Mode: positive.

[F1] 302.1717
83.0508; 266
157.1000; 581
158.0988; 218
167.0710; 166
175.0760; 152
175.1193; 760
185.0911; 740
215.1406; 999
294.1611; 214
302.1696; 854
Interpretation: Not annotated. Eluted at 230 s.

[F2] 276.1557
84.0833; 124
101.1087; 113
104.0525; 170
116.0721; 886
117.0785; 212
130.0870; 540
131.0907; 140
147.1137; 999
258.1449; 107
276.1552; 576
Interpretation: Tentatively NC(CCCCNC(=O)CCC(N)C(=O)O)C(=O)O or a related isomer (C11H21N3O5, [M+H]+). Likely class: Carboxylic acids and derivatives. Eluted at 223 s.
Peaks: m/z 276.1552 C11H22N3O5+ precursor; m/z 258.1449 C11H20N3O4+ (loss of H2O); m/z 147.1137 C6H15N2O2+ (loss of C5H7NO3); m/z 130.0870 C6H12NO2+ (loss of C5H10N2O3); m/z 116.0721 C5H10NO2+ (loss of C6H12N2O3); m/z 101.1087 C5H13N2+ (loss of C6H9NO5)
Possible structures for C11H21N3O5 [M+H]+ (probability): gamma-Glutamyllysine, NCCCCC(NC(=O)CCC(N)C(=O)O)C(=O)O (22%); NC(CCCCNC(=O)CCC(N)C(=O)O)C(=O)O (20%); H-Glu-Lys-OH, NCCCCC(NC(=O)C(N)CCC(=O)O)C(=O)O (6%); not listed (52%)

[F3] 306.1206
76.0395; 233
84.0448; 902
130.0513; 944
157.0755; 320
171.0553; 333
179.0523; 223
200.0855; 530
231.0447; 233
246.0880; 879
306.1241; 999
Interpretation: By mass alone: 130.0513 C5H8NO3+, 84.0448 C4H6NO+, 76.0395 C2H6NO2+. Possible markers: 84.0448 (glutamate or glutamine fragment). Eluted at 191 s.

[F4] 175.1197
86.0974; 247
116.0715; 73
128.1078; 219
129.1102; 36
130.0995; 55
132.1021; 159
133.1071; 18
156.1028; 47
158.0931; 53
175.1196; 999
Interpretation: Neutral losses: NH3 to 158.0931, CH3NO to 130.0995. By mass alone: 158.0931 C6H12N3O2+, 128.1078 C7H14NO+, 116.0715 C5H10NO2+, 86.0974 C5H12N+. Possible markers: 86.0974 (leucine or isoleucine immonium). Eluted at 227 s.

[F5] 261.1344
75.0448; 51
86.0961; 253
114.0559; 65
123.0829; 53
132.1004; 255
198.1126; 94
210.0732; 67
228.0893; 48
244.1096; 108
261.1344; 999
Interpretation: Neutral losses: NH3 to 244.1096. By mass alone: 114.0559 C5H8NO2+, 86.0961 C5H12N+, 75.0448 C3H7O2+. Possible markers: 86.0961 (leucine or isoleucine immonium). Eluted at 198 s.

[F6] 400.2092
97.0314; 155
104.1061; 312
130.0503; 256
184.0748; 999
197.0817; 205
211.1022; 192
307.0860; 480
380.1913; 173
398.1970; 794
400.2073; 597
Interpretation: By mass alone: 130.0503 C5H8NO3+. Eluted at 217 s.

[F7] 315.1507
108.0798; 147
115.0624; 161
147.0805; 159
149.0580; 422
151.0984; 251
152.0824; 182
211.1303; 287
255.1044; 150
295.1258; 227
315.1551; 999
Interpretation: By mass alone: 152.0824 C7H10N3O+. Eluted at 214 s.

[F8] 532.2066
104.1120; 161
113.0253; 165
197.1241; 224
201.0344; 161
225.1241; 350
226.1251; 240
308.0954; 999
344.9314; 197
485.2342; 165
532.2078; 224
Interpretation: Unknown. Eluted at 202 s.

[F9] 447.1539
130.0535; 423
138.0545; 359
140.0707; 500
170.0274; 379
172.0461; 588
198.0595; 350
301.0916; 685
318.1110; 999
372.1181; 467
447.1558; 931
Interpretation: Ion formula probably C17H27N4O8S+. A better scan would help confirm this. Eluted at 198 s.
Peaks: m/z 447.1558 C17H27N4O8S+ precursor; m/z 318.1110 C15H16N3O5+ (loss of C2H11NO3S); m/z 301.0916 C11H15N3O7+•; m/z 198.0595 C9H12NO2S+; m/z 172.0461 C3H10NO7+; m/z 170.0274 C7H8NO2S+; m/z 140.0707 C7H10NO2+; m/z 138.0545 C5H6N4O+•; m/z 130.0535 C8H6N2+•
Possible structures for C17H26N4O8S [M+H]+ (probability): CCCN1C(=O)CC(SCC(NC(=O)CCC(N)C(=O)O)C(=O)NCC(=O)O)C1=O (in silico) (8%); NC(CCC(=O)NC(CSCC(=O)C(=O)N1CCCC1)C(=O)NCC(=O)O)C(=O)O (6%); CN(C(=O)O)C(=O)C(CSCC(=O)C(=O)N1CCCC1)NC(=O)CCC(N)C(=O)O (3%); not listed (83%)

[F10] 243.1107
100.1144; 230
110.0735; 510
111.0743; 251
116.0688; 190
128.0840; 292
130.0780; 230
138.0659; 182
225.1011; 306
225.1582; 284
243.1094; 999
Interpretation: Ranked ion formulas (unconfirmed): C7H20N2O5P+ (score 0.43, explains 43%). Neutral losses: H2O to 225.1011. Eluted at 246 s.

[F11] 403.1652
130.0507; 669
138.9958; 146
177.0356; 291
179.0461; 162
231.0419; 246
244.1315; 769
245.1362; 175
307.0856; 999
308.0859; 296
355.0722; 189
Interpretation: By mass alone: 130.0507 C5H8NO3+. Eluted at 208 s.

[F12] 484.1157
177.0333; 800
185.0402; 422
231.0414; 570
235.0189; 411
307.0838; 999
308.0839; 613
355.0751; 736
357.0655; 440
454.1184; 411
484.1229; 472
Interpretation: Neutral losses: C5H7NO3 to 355.0751, C6H8O6 to 308.0839. Eluted at 209 s.

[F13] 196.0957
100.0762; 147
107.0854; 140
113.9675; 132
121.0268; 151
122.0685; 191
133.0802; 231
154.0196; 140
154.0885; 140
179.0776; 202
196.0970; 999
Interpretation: By mass alone: 107.0854 C8H11+. Eluted at 228 s.

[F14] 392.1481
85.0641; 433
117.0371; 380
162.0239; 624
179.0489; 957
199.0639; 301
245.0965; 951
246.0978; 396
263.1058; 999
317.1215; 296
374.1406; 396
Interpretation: Neutral losses: H2O to 374.1406, C5H7NO3 to 263.1058. Eluted at 193 s.

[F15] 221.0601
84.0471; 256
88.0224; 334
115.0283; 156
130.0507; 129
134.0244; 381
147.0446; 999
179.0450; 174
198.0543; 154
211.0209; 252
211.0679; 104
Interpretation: By mass alone: 130.0507 C5H8NO3+. Eluted at 212 s.

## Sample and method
Organism or sample type: Mus musculus
MS platform: maXis 4G
Study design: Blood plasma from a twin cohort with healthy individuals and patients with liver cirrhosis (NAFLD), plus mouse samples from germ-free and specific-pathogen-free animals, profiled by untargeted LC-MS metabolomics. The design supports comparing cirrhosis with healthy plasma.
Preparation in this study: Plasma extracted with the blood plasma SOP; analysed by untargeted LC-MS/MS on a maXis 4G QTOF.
This injection: group: germ-free mouse
Study: Nobel twin study blood plasma
